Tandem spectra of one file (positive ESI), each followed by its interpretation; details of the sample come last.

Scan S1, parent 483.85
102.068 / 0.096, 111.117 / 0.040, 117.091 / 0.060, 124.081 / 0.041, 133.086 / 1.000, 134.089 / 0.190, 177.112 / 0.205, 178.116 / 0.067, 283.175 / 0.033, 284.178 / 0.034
By mass alone: 133.086 C6H13O3+, 117.091 C6H13O2+. Often a marker: 133.086 (polyethylene glycol unit); isomers are possible. No confident formula. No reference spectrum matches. Elutes at 6.0 min.

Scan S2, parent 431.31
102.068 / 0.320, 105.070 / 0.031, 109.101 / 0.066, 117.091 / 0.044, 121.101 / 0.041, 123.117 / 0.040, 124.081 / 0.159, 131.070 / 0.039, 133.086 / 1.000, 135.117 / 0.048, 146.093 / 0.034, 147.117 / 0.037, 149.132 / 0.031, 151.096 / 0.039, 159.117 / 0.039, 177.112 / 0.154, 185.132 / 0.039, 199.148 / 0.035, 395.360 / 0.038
By mass alone: 133.086 C6H13O3+, 109.101 C8H13+. Often a marker: 133.086 (polyethylene glycol unit); isomers are possible. No confident formula. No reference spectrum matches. Elutes at 6.1 min.

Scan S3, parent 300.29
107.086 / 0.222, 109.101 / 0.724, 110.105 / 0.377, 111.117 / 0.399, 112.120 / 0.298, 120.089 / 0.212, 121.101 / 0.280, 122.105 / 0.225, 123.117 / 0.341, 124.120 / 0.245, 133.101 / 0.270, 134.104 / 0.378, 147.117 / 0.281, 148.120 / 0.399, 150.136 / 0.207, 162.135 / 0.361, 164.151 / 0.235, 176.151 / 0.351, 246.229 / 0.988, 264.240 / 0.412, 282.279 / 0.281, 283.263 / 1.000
By mass alone: 111.117 C8H15+. No confident formula. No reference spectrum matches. Elutes at 6.1 min.

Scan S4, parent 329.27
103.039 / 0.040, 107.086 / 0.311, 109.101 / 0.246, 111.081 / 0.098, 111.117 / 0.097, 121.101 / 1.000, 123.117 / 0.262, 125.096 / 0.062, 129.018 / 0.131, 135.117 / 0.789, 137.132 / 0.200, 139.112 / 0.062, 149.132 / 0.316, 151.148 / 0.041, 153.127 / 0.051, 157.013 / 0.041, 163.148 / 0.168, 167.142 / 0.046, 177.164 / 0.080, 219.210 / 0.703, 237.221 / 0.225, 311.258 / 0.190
By mass alone: 153.127 C10H17O+, 139.112 C9H15O+, 137.132 C10H17+, 125.096 C8H13O+, 123.117 C9H15+, 111.117 C8H15+, 111.081 C7H11O+, 109.101 C8H13+, 107.086 C8H11+. No confident formula. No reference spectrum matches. Elutes at 6.1 min.

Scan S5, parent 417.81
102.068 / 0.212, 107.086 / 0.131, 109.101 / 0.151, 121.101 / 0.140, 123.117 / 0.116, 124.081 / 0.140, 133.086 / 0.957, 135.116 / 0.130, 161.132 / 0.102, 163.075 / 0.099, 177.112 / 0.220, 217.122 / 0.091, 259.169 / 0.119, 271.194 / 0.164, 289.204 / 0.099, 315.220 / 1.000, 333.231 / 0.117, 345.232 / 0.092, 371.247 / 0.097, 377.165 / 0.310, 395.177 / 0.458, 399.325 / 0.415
By mass alone: 161.132 C12H17+, 135.116 C10H15+, 133.086 C6H13O3+, 123.117 C9H15+, 109.101 C8H13+, 107.086 C8H11+. Often a marker: 133.086 (polyethylene glycol unit); isomers are possible. No confident formula. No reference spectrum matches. Elutes at 6.2 min.

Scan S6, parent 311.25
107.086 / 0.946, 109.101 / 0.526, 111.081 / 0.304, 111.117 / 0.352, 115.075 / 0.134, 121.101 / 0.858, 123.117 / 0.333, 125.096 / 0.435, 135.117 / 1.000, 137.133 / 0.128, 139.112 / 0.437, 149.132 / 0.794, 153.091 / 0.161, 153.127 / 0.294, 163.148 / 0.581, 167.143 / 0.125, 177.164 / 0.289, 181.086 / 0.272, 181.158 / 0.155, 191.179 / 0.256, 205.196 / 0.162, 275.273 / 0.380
By mass alone: 163.148 C12H19+, 149.132 C11H17+, 137.133 C10H17+, 135.117 C10H15+, 123.117 C9H15+, 111.117 C8H15+, 111.081 C7H11O+, 109.101 C8H13+, 107.086 C8H11+. No confident formula. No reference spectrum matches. Elutes at 6.4 min.

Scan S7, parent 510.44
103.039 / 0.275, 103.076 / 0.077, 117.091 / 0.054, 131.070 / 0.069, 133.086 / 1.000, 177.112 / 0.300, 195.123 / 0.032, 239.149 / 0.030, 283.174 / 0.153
By mass alone: 133.086 C6H13O3+, 131.070 C6H11O3+, 117.091 C6H13O2+, 103.076 C5H11O2+, 103.039 C4H7O3+. Often a marker: 133.086 (polyethylene glycol unit); isomers are possible. No confident formula. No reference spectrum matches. Elutes at 6.4 min.

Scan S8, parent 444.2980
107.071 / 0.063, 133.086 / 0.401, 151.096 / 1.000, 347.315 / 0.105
By mass alone: 133.086 C6H13O3+, 107.071 C4H11O3+. Often a marker: 133.086 (polyethylene glycol unit); isomers are possible. No confident formula. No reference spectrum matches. Elutes at 6.5 min.

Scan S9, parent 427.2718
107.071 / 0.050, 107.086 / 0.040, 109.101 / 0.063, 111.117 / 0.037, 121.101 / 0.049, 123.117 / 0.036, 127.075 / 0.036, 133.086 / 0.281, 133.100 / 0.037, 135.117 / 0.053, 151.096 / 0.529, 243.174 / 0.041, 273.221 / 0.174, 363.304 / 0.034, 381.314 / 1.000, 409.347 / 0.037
By mass alone: 135.117 C10H15+, 133.086 C6H13O3+, 109.101 C8H13+. Often a marker: 133.086 (polyethylene glycol unit); isomers are possible. No confident formula. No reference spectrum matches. Elutes at 6.5 min.

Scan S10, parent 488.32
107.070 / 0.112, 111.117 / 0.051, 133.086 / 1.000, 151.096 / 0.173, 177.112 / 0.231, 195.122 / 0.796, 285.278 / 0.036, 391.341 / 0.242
By mass alone: 133.086 C6H13O3+, 111.117 C8H15+, 107.070 C4H11O3+. Often a marker: 133.086 (polyethylene glycol unit); isomers are possible. No confident formula. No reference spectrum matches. Elutes at 6.5 min.

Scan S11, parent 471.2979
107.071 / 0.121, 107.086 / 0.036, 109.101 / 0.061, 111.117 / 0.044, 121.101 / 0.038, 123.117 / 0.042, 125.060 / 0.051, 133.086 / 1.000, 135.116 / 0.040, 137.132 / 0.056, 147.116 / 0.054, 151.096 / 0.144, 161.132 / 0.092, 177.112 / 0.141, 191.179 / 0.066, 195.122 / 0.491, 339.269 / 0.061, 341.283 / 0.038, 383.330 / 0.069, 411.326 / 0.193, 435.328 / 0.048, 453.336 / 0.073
By mass alone: 161.132 C12H17+, 147.116 C11H15+, 137.132 C10H17+, 133.086 C6H13O3+, 125.060 C7H9O2+, 109.101 C8H13+, 107.071 C4H11O3+. Often a marker: 133.086 (polyethylene glycol unit); isomers are possible. No confident formula. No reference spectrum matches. Elutes at 6.6 min.

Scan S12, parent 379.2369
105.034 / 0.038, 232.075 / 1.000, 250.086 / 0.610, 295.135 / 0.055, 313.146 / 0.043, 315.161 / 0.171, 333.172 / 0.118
No confident formula. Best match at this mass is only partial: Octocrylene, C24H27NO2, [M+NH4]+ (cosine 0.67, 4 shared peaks). Elutes at 6.6 min.

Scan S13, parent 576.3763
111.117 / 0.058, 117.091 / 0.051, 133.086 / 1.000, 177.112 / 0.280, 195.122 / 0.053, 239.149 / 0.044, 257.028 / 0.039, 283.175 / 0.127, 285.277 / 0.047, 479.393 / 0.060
By mass alone: 133.086 C6H13O3+, 117.091 C6H13O2+, 111.117 C8H15+. Often a marker: 133.086 (polyethylene glycol unit); isomers are possible. No confident formula. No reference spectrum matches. Elutes at 6.7 min.

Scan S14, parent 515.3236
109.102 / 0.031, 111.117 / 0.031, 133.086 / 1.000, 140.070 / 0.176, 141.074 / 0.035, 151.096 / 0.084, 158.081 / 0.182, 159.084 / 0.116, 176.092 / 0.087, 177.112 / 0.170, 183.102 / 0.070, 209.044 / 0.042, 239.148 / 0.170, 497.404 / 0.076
By mass alone: 158.081 C7H12NO3+, 140.070 C7H10NO2+, 133.086 C6H13O3+. Often a marker: 133.086 (polyethylene glycol unit); isomers are possible. No confident formula. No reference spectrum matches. Elutes at 6.7 min.

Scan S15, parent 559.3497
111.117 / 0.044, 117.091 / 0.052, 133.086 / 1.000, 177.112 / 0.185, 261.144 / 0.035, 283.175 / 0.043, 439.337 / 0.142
By mass alone: 133.086 C6H13O3+, 117.091 C6H13O2+. Often a marker: 133.086 (polyethylene glycol unit); isomers are possible. No confident formula. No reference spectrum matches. Elutes at 6.7 min.

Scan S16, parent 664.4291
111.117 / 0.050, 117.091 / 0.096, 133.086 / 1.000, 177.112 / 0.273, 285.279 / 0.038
By mass alone: 133.086 C6H13O3+, 117.091 C6H13O2+. Often a marker: 133.086 (polyethylene glycol unit); isomers are possible. No confident formula. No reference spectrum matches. Elutes at 6.7 min.

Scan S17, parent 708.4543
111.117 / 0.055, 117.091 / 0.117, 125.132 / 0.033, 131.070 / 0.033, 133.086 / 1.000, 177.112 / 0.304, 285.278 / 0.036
By mass alone: 133.086 C6H13O3+, 117.091 C6H13O2+, 111.117 C8H15+. Often a marker: 133.086 (polyethylene glycol unit); isomers are possible. No confident formula. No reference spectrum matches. Elutes at 6.8 min.

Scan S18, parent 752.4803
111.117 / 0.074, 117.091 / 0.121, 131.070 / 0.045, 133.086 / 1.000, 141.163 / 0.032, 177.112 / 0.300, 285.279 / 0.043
By mass alone: 133.086 C6H13O3+, 117.091 C6H13O2+, 111.117 C8H15+. Often a marker: 133.086 (polyethylene glycol unit); isomers are possible. No confident formula. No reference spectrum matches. Elutes at 6.8 min.

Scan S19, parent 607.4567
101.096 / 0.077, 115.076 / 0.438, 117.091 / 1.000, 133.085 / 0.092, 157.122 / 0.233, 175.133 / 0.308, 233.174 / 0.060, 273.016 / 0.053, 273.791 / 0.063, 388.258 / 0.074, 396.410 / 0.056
By mass alone: 157.122 C9H17O2+, 117.091 C6H13O2+, 115.076 C6H11O2+, 101.096 C6H13O+. No confident formula. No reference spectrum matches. Elutes at 6.8 min.

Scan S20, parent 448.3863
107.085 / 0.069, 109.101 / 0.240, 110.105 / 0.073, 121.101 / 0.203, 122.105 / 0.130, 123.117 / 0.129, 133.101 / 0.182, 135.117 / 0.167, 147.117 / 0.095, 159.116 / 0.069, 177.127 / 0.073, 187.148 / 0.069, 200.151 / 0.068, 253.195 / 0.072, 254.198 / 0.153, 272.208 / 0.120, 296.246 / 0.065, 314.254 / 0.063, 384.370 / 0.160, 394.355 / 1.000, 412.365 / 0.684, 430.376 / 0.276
Best ion formula, uncertain: C29H51O3+. What was isolated is the M+1 isotope of that ion. Elutes at 6.8 min.

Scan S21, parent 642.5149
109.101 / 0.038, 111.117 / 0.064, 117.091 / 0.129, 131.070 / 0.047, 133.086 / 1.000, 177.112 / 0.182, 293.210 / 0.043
By mass alone: 133.086 C6H13O3+, 117.091 C6H13O2+, 111.117 C8H15+. Often a marker: 133.086 (polyethylene glycol unit); isomers are possible. No confident formula. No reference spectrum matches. Elutes at 6.9 min.

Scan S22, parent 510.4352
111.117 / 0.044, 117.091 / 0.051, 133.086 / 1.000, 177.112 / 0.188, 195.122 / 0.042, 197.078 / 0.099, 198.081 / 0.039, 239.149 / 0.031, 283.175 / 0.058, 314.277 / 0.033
By mass alone: 133.086 C6H13O3+, 117.091 C6H13O2+. Often a marker: 133.086 (polyethylene glycol unit); isomers are possible. No confident formula. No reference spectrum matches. Elutes at 6.9 min.

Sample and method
Listed for the study as a whole: Homo sapiens, Felis catus
MS platform: qExactive
This injection: method: C18 reversed phase, positive mode, QExactive, data-dependent MS/MS; extract: 70% methanol swab extract
Data set: Fermentation Festival Samples GNPS
Keywords: Fermentation
